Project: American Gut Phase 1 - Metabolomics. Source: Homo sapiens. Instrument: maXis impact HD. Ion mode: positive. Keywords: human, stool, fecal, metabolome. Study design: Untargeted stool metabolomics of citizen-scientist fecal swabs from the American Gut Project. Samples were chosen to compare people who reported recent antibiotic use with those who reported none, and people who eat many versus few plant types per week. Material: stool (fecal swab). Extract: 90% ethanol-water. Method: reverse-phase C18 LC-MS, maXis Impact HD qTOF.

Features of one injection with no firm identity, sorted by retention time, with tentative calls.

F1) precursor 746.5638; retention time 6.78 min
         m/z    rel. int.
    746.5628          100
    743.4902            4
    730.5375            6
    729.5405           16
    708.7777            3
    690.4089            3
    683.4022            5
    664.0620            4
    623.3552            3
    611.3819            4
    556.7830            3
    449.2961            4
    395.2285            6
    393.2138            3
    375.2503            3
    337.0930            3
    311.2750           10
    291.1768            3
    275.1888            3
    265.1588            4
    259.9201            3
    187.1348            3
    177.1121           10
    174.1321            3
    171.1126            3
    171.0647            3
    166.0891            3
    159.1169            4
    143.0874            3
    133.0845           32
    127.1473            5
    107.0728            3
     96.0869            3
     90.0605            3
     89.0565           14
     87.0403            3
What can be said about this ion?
The ion is C37H80NO13+. A better scan would help confirm this.

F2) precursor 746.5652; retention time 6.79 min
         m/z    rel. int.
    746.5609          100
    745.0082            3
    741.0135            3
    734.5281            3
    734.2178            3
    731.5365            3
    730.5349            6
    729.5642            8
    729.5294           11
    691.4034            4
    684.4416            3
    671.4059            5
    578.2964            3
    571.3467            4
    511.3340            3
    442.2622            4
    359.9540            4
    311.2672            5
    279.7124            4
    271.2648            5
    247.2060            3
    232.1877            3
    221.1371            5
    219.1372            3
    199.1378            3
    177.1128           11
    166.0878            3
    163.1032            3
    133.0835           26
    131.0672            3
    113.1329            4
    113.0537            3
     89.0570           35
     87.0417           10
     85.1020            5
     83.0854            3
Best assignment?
The ion is C37H80NO13+. A better scan would help confirm this.

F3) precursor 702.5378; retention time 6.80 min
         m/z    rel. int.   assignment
    702.5388          100  precursor
    699.4673            2
    689.9043            2
    687.5339            2
    686.5052            4 C34H72NO12+
    685.4995            7
    643.4043            2
    521.2648            2
    504.3200            2
    503.2942            2
    436.1865            2
    358.9921            2
    315.2932            2
    298.1505            3 C11H24NO8+
    283.2693            3
    276.1568            2
    271.2644            4
    255.2097            2    C19H27+
    254.1113            3
    247.2064            2   C17H27O+
    243.2902            5
    222.1452            3
    218.9293            3
    196.0954            2 C10H14NO3+
    183.2075            4
    177.1091            9
    141.1613            2
    135.0896            2
    134.0901            2
    133.0848           30   C6H13O3+
    131.0705            3   C6H11O3+
    117.0854            2
     90.0629            3
     89.0597           20    C4H9O2+
     87.0394            4
     85.0980            4
Identity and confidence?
Ion formula probably C35H76NO12+. A better scan would help confirm this.
Possible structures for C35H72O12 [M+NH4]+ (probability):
  CCCCCCCCCCCCCOCCOCCOCCOCCOCCOCCOCCOCCOCCOCCOCCO: 27%
  CC(C)CCCCCCCCCCOCCOCCOCCOCCOCCOCCOCCOCCOCCOCCOCCO: 3%
  none of these: 70%

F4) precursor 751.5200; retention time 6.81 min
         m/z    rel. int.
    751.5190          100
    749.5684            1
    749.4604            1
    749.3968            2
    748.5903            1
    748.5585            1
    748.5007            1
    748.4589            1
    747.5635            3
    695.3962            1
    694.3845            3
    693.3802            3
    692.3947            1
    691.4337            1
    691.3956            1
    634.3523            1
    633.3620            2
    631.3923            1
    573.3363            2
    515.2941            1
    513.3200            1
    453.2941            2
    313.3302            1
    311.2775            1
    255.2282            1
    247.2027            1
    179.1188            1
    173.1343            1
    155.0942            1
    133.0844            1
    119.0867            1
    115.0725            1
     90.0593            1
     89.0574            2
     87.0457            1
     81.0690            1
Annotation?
Ion formula probably C37H76NaO13+. Another ion of the same compound would help confirm this.

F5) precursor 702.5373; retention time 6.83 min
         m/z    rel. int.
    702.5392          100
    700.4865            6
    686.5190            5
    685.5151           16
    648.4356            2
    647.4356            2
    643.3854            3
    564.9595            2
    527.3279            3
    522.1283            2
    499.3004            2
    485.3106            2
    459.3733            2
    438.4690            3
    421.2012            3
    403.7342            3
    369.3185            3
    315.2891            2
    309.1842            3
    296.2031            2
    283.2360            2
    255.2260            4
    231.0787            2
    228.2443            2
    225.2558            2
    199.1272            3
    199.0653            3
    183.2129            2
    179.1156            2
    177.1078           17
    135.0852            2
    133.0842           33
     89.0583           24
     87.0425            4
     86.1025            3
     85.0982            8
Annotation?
Ion formula probably C35H76NO12+. A better scan would help confirm this.

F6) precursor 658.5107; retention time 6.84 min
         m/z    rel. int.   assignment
    658.5104          100  precursor
    656.4973            2
    656.4597            2
    656.3938            3
    642.4737            6 C32H68NO11+
    641.4852           20 C33H69O11+
    583.3951            2
    487.4366            2
    480.1763            2
    459.2903            4
    418.2190            2
    356.2661            2
    351.1226            2
    348.7345            2
    321.1519            2  C14H25O8+
    315.2888            2  C19H39O3+
    311.2105            2
    283.1755            2  C12H27O7+
    271.2657            2
    265.1748            2
    256.2312            3
    255.2299            3  C16H31O2+
    221.1391            4  C10H21O5+
    183.2164            2
    177.1099           11
    175.1413            2
    175.0943            2
    141.1663            3
    134.0886            5
    133.0862           21   C6H13O3+
    117.0906            2   C6H13O2+
    113.1241            3
    107.0642            2
     89.0589           20    C4H9O2+
     87.0401            2
     85.0648            2     C5H9O+
What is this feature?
Ion formula probably C33H72NO11+. Likely class: Organooxygen compounds.

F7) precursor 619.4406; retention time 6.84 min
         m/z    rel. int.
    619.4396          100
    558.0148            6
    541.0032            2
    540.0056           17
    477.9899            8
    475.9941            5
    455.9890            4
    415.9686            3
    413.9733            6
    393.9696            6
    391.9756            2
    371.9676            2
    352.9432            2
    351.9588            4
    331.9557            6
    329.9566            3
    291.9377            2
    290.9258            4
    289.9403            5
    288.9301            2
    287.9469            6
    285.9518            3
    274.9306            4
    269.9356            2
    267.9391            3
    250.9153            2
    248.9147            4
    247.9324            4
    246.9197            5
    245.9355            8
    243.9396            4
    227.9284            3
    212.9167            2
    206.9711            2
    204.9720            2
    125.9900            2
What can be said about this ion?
Ion formula probably C31H64NaO10+. Another ion of the same compound would help confirm this.

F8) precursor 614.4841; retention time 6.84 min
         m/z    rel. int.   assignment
    614.4846          100  precursor
    612.4747            3
    611.3965            2
    602.3774            2
    599.4893            2
    598.4647            9
    597.4529           26 C31H65O10+
    512.0275            2
    505.2388            3
    417.5136            2
    380.2161            2
    349.1781            2
    327.2008            3  C14H31O8+
    315.2898            5  C19H39O3+
    291.2334            2
    287.2428            2
    285.2335            2
    279.1470            2
    272.2626            2
    271.2586            3
    255.2358            3
    249.1619            2    C19H21+
    202.1795            2 C11H24NO2+
    191.0887            2
    177.1119           13   C8H17O4+
    147.0763            2
    134.0925            2
    133.0866           25   C6H13O3+
    116.0682            2
    113.1324            3     C8H17+
    103.0740            2
     90.0615            2
     89.0589           38    C4H9O2+
     87.0426            2
     85.0996            7
     85.0266            2
Identity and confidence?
Tentatively CCCCCCCCCCCCCOCCOCCOCCOCCOCCOCCOCCOCCOCCO or a related isomer (C31H64O10, [M+NH4]+). Likely class: Organooxygen compounds.
Possible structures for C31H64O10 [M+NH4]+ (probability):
  CCCCCCCCCCCCCOCCOCCOCCOCCOCCOCCOCCOCCOCCO: 37%
  CC(C)CCCCCCCCCCOCCOCCOCCOCCOCCOCCOCCOCCOCCO: 6%
  CCCCCCCCCCC(C)COCCOCCOCCOCCOCCOCCOCCOCCOCCO: 4%
  none of these: 53%

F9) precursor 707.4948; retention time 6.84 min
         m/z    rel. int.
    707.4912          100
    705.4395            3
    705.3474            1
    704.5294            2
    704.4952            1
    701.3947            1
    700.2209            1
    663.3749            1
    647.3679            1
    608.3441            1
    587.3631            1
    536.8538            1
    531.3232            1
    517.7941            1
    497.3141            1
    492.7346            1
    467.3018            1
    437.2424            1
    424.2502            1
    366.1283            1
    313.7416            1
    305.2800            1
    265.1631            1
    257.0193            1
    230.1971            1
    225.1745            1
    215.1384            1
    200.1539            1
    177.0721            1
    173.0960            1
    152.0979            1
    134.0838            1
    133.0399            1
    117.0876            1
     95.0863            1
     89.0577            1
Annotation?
Ion formula probably C35H72NaO12+. Another ion of the same compound would help confirm this.

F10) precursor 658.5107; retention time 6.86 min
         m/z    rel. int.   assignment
    658.5106          100  precursor
    656.9309            4
    655.4120            3
    643.4855            8
    642.4952            6
    641.4786           21 C33H69O11+
    604.8829            4
    603.3997            7
    597.3724            4
    597.3275            3
    573.8074            4
    561.3483            3
    426.7054            5
    423.2860            4
    358.0294            4
    315.2573            3
    303.2719            3
    291.2311            3  C19H31O2+
    285.2598            3
    281.2387            3
    271.2628            4  C17H35O2+
    255.2321            5  C16H31O2+
    227.2323            5
    222.0233            3
    221.1299            5
    177.1128           10   C8H17O4+
    165.0886            3
    149.1035            4
    141.1637            3    C10H21+
    133.0849           30   C6H13O3+
    131.0659            3
    121.0648            4     C8H9O+
    113.1320            3     C8H17+
    103.0761            3   C5H11O2+
     89.0593           31    C4H9O2+
     85.1007            4     C6H13+
Best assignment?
Likely formula C33H68O11 ([M+NH4]+, ion C33H72NO11+). Likely class: Organooxygen compounds.
Possible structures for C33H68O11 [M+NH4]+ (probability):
  C13-Alcohol-10-ethoxylate, CCCCCCCCCCCCCOCCOCCOCCOCCOCCOCCOCCOCCOCCOCCO: 19%
  none of these: 81%

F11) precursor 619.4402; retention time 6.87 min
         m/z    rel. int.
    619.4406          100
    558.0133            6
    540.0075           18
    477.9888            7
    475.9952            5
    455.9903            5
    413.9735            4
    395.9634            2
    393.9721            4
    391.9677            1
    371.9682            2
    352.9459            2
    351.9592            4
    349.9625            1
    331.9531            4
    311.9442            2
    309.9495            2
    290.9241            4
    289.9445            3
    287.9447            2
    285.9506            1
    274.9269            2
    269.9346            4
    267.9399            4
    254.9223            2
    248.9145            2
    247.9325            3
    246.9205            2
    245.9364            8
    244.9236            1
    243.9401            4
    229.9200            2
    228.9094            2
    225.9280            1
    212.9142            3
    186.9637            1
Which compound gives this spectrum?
Ion formula probably C31H64NaO10+. Another ion of the same compound would help confirm this.

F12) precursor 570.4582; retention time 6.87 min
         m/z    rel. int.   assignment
    570.4578          100  precursor
    568.5696            3
    568.4525            2
    568.2905            2
    555.4536            4
    554.4351           14
    553.4313           61  C29H61O9+
    545.4170            2
    537.2997            3
    513.6677            2
    465.3741            3
    371.2313           10
    317.2589            2
    315.2904            3
    283.1811            2
    271.2613           10  C17H35O2+
    255.2247            5
    241.1884            2
    239.1477            3  C10H23O6+
    227.2408            3
    190.1195            3
    183.2107            3    C13H27+
    177.1101           17
    177.0873            2
    134.0877            3
    133.0844           24
    132.0031            2
    128.1491            2
    127.1467            3
    113.1321            3     C8H17+
    101.0670            2
     91.0784            3
     90.0622            2
     89.0589           35    C4H9O2+
     85.0992            8
     83.0873            2
Which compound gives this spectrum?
Ion formula probably C29H64NO9+. A better scan would help confirm this.

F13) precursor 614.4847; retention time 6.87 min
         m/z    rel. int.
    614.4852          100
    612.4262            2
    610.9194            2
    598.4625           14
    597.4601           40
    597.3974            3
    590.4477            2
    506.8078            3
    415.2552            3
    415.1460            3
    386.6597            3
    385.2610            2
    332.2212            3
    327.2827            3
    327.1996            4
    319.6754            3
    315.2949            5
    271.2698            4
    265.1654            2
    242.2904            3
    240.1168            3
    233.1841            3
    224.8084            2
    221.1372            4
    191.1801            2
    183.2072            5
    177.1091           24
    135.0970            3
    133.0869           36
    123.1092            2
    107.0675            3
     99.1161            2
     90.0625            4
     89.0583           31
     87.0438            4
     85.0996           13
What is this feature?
Ion formula probably C31H68NO10+. A better scan would help confirm this.

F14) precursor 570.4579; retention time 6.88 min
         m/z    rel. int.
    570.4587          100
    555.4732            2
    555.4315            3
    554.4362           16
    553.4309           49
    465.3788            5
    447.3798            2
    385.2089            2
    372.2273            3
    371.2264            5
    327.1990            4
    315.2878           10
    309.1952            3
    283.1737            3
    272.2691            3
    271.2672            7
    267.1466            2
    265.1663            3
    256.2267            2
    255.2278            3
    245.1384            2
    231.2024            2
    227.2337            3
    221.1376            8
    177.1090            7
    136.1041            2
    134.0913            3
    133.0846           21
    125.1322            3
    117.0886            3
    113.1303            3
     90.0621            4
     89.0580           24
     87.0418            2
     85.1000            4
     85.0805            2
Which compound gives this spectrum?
Ion formula probably C29H64NO9+. A better scan would help confirm this.

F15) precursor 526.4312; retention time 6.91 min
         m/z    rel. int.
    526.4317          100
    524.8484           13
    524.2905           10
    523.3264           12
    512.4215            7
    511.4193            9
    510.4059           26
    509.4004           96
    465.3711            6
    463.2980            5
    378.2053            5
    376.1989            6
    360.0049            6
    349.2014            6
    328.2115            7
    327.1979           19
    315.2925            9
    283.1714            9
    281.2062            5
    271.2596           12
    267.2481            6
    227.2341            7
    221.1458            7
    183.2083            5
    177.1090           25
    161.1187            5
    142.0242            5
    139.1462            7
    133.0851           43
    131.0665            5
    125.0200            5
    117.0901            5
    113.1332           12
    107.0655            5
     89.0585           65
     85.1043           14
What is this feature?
Ion formula probably C27H60NO8+. Another ion of the same compound would help confirm this.

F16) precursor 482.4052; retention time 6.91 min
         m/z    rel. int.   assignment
    482.4063           41  precursor
    480.3084            2
    467.3813            5
    466.8521            2
    466.3781           37
    466.2728            3
    465.9312            4
    465.3774          100  C25H53O7+
    421.3487            3
    382.7994            3
    377.9197            5
    377.3360            2
    370.2001            4
    315.7712            4
    315.2643            2
    315.1803            3
    283.1766           19
    272.2670            5
    271.2687            3
    265.1678            3
    255.2264            6
    251.1477            2
    239.1353            3
    235.1239            2
    227.2386            3
    217.1278            2
    196.1221            2
    182.1952            3
    177.1117           13
    153.0869            3
    135.0867            3
    133.0844            4
     99.0393            4
     89.0581           14
     86.1024            3
     85.1021            4
Best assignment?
Ion formula probably C25H56NO7+. A better scan would help confirm this.
Possible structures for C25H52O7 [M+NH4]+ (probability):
  CCCCCCCCCCCCCOCCOCCOCCOCCOCCOCCO: 27%
  CC(C)CCCCCCCCCCOCCOCCOCCOCCOCCOCCO: 4%
  none of these: 69%
